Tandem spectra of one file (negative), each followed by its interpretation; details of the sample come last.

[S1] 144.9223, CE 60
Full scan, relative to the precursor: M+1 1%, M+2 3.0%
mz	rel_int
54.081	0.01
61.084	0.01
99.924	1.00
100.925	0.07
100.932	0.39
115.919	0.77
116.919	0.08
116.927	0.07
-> Reads as inorganic or metal-containing ion. Elutes at 10.6 min.

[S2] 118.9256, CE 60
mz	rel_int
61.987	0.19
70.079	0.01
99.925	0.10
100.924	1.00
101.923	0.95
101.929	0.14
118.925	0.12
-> Reads as inorganic or metal-containing ion. Elutes at 10.7 min.

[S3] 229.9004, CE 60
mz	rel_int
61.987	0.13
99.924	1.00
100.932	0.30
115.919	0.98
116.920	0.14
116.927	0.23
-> Reads as inorganic or metal-containing ion. Elutes at 10.7 min.

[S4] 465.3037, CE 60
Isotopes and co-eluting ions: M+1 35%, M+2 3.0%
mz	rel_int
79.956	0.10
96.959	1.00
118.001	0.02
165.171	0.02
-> Tentative composition C27H45O4S-. Elutes at 10.8 min.

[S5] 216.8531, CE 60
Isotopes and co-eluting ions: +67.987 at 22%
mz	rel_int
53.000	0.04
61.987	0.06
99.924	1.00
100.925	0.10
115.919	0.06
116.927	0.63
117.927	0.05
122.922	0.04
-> Reads as inorganic or metal-containing ion. Elutes at 10.8 min.

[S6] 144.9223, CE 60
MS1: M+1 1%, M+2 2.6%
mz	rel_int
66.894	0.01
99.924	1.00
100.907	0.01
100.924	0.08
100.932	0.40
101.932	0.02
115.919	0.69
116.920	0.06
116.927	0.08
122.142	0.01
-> Reads as inorganic or metal-containing ion. Elutes at 10.8 min.

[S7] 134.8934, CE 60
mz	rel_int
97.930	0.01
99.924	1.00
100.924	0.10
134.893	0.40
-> Reads as inorganic or metal-containing ion. A better scan would help confirm this. Elutes at 10.9 min.

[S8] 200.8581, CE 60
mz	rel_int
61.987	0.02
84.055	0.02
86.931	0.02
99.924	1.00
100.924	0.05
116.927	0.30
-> Reads as inorganic or metal-containing ion. Elutes at 10.9 min.

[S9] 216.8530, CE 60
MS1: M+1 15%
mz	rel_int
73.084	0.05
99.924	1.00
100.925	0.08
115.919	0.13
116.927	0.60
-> Reads as inorganic or metal-containing ion. Elutes at 11.0 min.

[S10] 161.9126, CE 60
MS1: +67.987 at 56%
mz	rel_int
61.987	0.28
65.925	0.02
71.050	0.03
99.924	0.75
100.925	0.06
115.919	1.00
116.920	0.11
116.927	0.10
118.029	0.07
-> Reads as inorganic or metal-containing ion. Elutes at 11.0 min.

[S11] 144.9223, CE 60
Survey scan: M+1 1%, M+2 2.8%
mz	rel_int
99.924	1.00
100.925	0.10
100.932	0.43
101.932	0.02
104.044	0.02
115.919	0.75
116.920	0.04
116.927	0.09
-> Reads as inorganic or metal-containing ion. Elutes at 11.0 min.

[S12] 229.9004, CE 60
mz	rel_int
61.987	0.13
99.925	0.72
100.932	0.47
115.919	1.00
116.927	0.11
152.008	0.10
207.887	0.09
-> Reads as inorganic or metal-containing ion. Elutes at 11.0 min.

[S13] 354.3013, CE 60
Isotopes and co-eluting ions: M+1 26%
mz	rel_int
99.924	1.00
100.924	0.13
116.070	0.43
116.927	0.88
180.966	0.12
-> Tentative composition C21H40NO3-. A better scan would help confirm this. Some main peaks are unassigned, so the spectrum may be mixed. Elutes at 11.1 min.

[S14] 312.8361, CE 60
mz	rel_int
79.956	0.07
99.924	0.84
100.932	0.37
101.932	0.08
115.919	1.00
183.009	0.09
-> Reads as inorganic or metal-containing ion. Elutes at 11.1 min.

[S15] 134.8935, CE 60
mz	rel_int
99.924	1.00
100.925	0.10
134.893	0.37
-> Reads as inorganic or metal-containing ion. A better scan would help confirm this. Elutes at 11.1 min.

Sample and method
Organism: Rattus norvegicus
Acquired on: Thermo Q Exactive Orbitrap
Preparation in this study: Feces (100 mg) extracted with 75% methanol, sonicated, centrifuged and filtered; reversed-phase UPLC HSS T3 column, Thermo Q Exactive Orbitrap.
Sample metadata: time: 2 weeks; treatment: Rhododendron molle extract; dose: 0.07875 g/kg body weight; material: feces; health: CCl4-induced liver fibrosis
Dataset: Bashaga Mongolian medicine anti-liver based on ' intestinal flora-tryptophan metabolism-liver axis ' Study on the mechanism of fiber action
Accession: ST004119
